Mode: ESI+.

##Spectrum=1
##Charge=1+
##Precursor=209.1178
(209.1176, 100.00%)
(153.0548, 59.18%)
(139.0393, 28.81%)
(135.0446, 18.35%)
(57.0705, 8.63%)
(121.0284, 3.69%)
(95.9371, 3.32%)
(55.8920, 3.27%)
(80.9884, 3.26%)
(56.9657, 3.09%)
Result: C12H17O3+; most likely C12H16O3 as [M+H]+. No structure assigned. RT = 237 s.
Annotated peaks: 57.0705: C4H9+; 121.0284: C7H5O2+ (loss of C5H12O); 135.0446: C8H7O2+ (loss of C4H10O); 139.0393: C7H7O3+ (loss of C5H10); 153.0548: C8H9O3+ (loss of C4H8); 209.1176: C12H17O3+ precursor

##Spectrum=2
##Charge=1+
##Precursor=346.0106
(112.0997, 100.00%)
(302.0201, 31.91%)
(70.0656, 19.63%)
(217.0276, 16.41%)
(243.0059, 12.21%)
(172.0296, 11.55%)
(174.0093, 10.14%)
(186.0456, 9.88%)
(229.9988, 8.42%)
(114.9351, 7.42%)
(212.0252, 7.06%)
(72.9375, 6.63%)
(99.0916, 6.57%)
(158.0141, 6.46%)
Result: Mass differences fit CO2 to 302.0201. Low-mass fragments fit 99.0916 C5H11N2+, 70.0656 C4H8N+. Formula: undetermined. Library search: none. RT = 238 s

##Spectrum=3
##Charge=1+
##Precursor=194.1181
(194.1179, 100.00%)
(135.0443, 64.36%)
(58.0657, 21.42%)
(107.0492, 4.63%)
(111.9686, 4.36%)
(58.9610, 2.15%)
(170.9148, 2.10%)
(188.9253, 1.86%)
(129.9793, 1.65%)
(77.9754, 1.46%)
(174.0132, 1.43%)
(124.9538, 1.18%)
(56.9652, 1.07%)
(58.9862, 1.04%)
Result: Tentatively (4-carboxyphenyl)methyl-trimethylazanium, C[N+](C)(C)Cc1ccc(C(=O)O)cc1 (C11H16NO2, [M]+). RT = 239 s.
Annotated peaks: 58.0657: C3H8N+; 107.0492: C7H7O+ (loss of C4H9NO); 135.0443: C8H7O2+ (loss of C3H9N); 194.1179: C11H16NO2+ precursor
Ranked candidates for C11H16NO2 [M]+: (4-carboxyphenyl)methyl-trimethylazanium, C[N+](C)(C)Cc1ccc(C(=O)O)cc1 (58%); (3-carboxyphenyl)methyl-trimethylazanium, C[N+](C)(C)Cc1cccc(C(=O)O)c1 (6%); other (36%)

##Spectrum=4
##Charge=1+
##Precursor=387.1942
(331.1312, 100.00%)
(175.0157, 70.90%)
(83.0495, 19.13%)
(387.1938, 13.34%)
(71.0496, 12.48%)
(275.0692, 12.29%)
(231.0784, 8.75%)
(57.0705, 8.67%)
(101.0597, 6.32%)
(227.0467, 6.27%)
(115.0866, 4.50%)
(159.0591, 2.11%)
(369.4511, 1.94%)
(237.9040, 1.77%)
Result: Best ion formula, uncertain: C21H27N2O5+. RT = 256 s.
Annotated peaks: 57.0705: C4H9+; 71.0496: C4H7O+; 83.0495: C5H7O+; 101.0597: C5H9O2+; 115.0866: C5H11N2O+; 227.0467: C12H7N2O3+; 331.1312: C17H19N2O5+ (loss of C4H8); 387.1938: C21H27N2O5+ precursor

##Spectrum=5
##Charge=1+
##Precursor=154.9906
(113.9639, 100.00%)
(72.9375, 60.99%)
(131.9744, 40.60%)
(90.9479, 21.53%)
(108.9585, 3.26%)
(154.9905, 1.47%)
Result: Likely inorganic or metal-containing ion. RT = 257 s

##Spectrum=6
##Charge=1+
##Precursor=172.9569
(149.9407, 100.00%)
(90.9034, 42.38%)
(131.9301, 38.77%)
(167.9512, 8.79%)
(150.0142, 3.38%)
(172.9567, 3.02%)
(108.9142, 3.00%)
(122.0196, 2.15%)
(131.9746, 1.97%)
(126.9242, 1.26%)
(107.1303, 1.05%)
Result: Likely inorganic or metal-containing ion. RT = 262 s

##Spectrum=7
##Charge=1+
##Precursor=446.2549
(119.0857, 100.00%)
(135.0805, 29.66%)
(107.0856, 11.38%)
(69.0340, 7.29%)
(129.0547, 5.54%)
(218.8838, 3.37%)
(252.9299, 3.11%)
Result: C25H36NO6+; most likely C25H32O6 as [M+NH4]+. No structure assigned. RT = 264 s.
Annotated peaks: 69.0340: C4H5O+; 107.0856: C8H11+; 119.0857: C9H11+; 129.0547: C6H9O3+; 135.0805: C9H11O+
Ranked candidates for C25H32O6 [M+NH4]+: Cc1ccc(C2OC(C(O)CO)C3OC(c4ccc(C)c(C)c4)OC(C)C3O2)cc1C (13%); Cc1ccc(C2OC3COC(c4ccc(C(C)C)cc4)OC3C(C(O)CO)O2)cc1C (9%); Cc1ccc(C2OCC3OC(c4ccc(C(C)C)cc4)OC(C(O)CO)C3O2)cc1C (5%); other (73%)

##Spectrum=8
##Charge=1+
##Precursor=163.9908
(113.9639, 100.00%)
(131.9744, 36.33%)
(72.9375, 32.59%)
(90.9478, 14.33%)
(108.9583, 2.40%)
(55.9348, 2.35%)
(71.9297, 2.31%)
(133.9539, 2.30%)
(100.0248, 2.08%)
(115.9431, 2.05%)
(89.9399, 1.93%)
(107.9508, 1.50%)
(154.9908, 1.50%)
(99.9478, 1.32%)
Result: Likely inorganic or metal-containing ion. RT = 266 s

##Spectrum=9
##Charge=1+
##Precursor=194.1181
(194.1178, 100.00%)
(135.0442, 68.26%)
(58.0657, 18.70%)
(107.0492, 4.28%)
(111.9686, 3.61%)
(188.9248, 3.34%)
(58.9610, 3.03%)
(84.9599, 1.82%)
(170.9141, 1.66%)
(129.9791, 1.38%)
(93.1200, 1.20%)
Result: Tentatively (4-carboxyphenyl)methyl-trimethylazanium, C[N+](C)(C)Cc1ccc(C(=O)O)cc1 (C11H16NO2, [M]+). RT = 269 s.
Annotated peaks: 58.0657: C3H8N+; 107.0492: C7H7O+ (loss of C4H9NO); 135.0442: C8H7O2+ (loss of C3H9N); 194.1178: C11H16NO2+ precursor
Ranked candidates for C11H16NO2 [M]+: (4-carboxyphenyl)methyl-trimethylazanium, C[N+](C)(C)Cc1ccc(C(=O)O)cc1 (58%); (3-carboxyphenyl)methyl-trimethylazanium, C[N+](C)(C)Cc1cccc(C(=O)O)c1 (6%); other (36%)

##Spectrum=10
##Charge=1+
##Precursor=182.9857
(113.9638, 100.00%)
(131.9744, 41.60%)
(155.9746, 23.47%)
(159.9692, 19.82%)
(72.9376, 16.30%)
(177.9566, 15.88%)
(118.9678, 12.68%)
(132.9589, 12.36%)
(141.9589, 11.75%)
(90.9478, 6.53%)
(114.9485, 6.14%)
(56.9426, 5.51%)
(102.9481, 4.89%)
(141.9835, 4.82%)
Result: Likely inorganic or metal-containing ion. RT = 275 s

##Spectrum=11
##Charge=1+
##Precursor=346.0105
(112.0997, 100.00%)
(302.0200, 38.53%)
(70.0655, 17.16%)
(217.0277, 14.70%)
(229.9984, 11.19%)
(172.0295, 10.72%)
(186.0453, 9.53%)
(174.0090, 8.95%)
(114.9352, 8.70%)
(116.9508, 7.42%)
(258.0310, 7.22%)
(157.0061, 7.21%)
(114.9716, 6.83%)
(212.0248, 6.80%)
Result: Mass differences fit CO2 to 302.0200. Low-mass fragments fit 70.0655 C4H8N+. Formula: undetermined. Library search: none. RT = 284 s

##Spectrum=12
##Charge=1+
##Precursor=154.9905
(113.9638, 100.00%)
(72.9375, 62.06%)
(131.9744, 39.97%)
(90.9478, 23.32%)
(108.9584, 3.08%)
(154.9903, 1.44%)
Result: Likely inorganic or metal-containing ion. RT = 290 s

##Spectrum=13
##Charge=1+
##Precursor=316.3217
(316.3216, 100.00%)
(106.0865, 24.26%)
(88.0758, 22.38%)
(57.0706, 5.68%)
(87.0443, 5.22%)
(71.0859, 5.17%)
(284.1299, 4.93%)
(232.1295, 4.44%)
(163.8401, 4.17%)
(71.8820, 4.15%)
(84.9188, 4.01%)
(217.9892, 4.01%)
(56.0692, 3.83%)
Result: Ion formula C19H42NO2+; adduct and structure open. RT = 291 s.
Annotated peaks: 57.0706: C4H9+; 71.0859: C5H11+; 87.0443: C4H7O2+; 88.0758: C4H10NO+; 106.0865: C4H12NO2+; 316.3216: C19H42NO2+ precursor
Ranked candidates: FA 19:0, CCCCCCCCCCCCCCCCCCC(=O)O as [M+NH4]+ (30%); 2-[2-hydroxyethyl(pentadecyl)amino]ethanol, CCCCCCCCCCCCCCCN(CCO)CCO as [M+H]+ (27%); Methyl stearate, CCCCCCCCCCCCCCCCCC(=O)OC as [M+NH4]+ (11%); other (32%)

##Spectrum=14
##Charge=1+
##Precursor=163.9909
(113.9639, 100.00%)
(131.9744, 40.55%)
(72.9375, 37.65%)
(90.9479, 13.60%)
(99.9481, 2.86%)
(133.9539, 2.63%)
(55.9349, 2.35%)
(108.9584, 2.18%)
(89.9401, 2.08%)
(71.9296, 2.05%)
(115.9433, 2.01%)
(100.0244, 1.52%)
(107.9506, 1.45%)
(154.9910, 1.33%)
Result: Likely inorganic or metal-containing ion. RT = 292 s

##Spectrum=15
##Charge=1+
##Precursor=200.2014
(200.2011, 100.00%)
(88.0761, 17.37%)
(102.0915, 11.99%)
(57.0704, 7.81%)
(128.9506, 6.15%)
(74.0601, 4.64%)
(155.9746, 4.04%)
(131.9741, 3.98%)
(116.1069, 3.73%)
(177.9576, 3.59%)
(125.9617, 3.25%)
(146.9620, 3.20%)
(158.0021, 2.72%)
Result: [M+H]+ of C12H25NO; a weak lead is Dodecanamide, CCCCCCCCCCCC(N)=O or something close to it. RT = 293 s.
Annotated peaks: 57.0704: C4H9+; 74.0601: C3H8NO+; 88.0761: C4H10NO+; 102.0915: C5H12NO+ (loss of C7H14); 116.1069: C6H14NO+ (loss of C6H12); 200.2011: C12H26NO+ precursor
Ranked candidates for C12H25NO [M+H]+: Dodecanamide, CCCCCCCCCCCC(N)=O (59%); other (41%)

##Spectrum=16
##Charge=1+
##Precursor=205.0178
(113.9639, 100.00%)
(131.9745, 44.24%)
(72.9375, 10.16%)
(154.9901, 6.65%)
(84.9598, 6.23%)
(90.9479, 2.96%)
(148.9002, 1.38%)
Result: Likely inorganic or metal-containing ion. RT = 297 s

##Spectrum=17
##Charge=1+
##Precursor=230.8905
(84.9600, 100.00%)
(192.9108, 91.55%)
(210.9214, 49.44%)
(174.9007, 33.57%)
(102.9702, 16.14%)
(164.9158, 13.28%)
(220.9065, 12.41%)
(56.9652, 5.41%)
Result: Likely inorganic or metal-containing ion. RT = 303 s

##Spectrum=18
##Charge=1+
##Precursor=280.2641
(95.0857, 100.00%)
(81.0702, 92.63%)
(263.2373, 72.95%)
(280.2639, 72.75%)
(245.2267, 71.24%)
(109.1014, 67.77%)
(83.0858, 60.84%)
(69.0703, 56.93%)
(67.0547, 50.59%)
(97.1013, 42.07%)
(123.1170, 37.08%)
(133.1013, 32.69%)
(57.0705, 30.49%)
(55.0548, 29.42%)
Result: Tentatively the lipid FA 18:2 amide (C18H33NO, [M+H]+). RT = 304 s.
Annotated peaks: 55.0548: C4H7+; 57.0705: C4H9+; 67.0547: C5H7+; 69.0703: C5H9+; 81.0702: C6H9+; 83.0858: C6H11+; 95.0857: C7H11+; 97.1013: C7H13+; 109.1014: C8H13+; 123.1170: C9H15+; 133.1013: C10H13+; 245.2267: C18H29+ (loss of H2O + NH3); 263.2373: C18H31O+ (loss of NH3); 280.2639: C18H34NO+ precursor

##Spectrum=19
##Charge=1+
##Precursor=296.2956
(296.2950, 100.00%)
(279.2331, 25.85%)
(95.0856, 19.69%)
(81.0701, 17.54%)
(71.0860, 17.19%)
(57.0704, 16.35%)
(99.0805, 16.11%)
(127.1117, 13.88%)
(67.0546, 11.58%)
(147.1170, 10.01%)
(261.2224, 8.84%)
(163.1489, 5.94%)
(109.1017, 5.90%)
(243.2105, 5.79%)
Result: Best ion formula, uncertain: C19H38NO+. The call may need more than this one scan. RT = 312 s.
Annotated peaks: 57.0704: C4H9+; 67.0546: C5H7+; 71.0860: C5H11+; 81.0701: C6H9+; 95.0856: C7H11+; 99.0805: C6H11O+; 109.1017: C8H13+; 127.1117: C8H15O+; 147.1170: C11H15+; 296.2950: C19H38NO+ precursor

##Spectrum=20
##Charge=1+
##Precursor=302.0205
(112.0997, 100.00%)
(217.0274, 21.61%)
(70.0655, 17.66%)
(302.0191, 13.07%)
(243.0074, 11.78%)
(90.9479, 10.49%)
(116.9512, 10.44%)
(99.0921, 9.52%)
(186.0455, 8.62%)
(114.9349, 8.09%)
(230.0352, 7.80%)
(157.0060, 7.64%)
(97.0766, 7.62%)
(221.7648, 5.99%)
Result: Low-mass fragments fit 99.0921 C5H11N2+, 97.0766 C5H9N2+, 70.0655 C4H8N+. Formula: undetermined. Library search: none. RT = 313 s

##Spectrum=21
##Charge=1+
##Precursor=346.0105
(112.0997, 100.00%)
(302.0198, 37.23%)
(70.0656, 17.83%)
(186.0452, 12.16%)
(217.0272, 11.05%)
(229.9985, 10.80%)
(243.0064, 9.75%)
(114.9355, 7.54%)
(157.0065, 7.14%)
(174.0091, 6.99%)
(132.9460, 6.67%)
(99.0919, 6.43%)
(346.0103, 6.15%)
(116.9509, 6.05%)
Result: Mass differences fit CO2 to 302.0198. Low-mass fragments fit 99.0919 C5H11N2+, 70.0656 C4H8N+. Formula: undetermined. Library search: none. RT = 314 s

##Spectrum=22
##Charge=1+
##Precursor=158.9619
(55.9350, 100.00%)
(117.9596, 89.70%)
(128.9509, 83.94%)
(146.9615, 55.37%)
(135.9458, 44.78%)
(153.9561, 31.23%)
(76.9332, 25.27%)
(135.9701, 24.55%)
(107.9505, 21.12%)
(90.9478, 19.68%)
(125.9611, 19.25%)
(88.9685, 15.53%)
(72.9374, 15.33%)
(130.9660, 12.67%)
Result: Likely inorganic or metal-containing ion. RT = 317 s

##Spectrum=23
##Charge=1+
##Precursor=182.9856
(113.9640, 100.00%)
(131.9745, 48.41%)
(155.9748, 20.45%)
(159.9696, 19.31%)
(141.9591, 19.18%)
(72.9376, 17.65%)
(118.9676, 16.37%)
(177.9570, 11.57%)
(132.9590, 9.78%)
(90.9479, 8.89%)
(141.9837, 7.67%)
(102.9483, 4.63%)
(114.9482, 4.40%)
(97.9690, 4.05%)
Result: Likely inorganic or metal-containing ion. RT = 321 s

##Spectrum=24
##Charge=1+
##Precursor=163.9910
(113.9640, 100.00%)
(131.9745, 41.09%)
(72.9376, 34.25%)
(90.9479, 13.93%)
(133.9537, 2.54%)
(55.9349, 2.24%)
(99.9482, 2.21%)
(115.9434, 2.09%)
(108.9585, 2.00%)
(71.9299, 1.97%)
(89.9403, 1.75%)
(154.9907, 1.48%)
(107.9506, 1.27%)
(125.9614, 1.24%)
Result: Likely inorganic or metal-containing ion. RT = 321 s

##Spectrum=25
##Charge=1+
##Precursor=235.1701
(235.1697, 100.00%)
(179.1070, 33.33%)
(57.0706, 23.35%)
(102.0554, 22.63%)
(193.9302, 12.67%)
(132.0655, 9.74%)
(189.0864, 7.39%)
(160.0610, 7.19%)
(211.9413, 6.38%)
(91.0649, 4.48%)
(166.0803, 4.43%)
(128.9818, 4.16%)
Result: C15H23O2+; most likely C15H22O2 as [M+H]+. No structure assigned. RT = 322 s

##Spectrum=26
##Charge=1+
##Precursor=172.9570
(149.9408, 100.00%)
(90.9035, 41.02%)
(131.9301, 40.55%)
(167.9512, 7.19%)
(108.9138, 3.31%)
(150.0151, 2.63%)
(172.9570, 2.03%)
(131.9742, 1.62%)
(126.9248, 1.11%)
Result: Likely inorganic or metal-containing ion. RT = 326 s

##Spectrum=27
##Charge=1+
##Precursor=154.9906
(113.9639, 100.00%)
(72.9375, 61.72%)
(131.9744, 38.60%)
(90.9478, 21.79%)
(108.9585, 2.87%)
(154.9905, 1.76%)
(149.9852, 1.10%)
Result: Likely inorganic or metal-containing ion. RT = 336 s

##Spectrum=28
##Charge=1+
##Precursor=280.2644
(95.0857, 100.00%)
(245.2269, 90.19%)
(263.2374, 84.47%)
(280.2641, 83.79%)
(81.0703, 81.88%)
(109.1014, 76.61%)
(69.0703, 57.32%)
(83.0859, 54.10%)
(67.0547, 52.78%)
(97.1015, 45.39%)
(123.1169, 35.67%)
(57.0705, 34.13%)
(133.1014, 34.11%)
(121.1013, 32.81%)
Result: Tentatively the lipid FA 18:2 amide (C18H33NO, [M+H]+). RT = 342 s.
Annotated peaks: 57.0705: C4H9+; 67.0547: C5H7+; 69.0703: C5H9+; 81.0703: C6H9+; 83.0859: C6H11+; 95.0857: C7H11+; 97.1015: C7H13+; 109.1014: C8H13+; 121.1013: C9H13+; 123.1169: C9H15+; 133.1014: C10H13+; 245.2269: C18H29+ (loss of H2O + NH3); 263.2374: C18H31O+ (loss of NH3); 280.2641: C18H34NO+ precursor

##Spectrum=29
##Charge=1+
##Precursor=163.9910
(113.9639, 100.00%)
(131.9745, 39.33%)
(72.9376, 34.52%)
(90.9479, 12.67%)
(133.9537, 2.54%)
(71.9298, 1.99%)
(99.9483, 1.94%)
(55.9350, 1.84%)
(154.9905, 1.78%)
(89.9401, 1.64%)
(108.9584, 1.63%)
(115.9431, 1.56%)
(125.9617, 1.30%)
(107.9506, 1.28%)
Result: Likely inorganic or metal-containing ion. RT = 342 s

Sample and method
Source: Homo sapiens
MS platform: Q Exactive
Preparation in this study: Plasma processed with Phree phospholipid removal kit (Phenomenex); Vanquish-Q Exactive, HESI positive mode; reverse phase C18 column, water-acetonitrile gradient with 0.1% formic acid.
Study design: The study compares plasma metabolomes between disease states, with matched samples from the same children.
Material: blood plasma
Method: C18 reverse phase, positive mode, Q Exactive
Clinical group: other illness (unspecified)
Extract: methanol-water 4:1
Dataset: Kawasaki Disease - Blood Plasma - Untargeted LC-MS
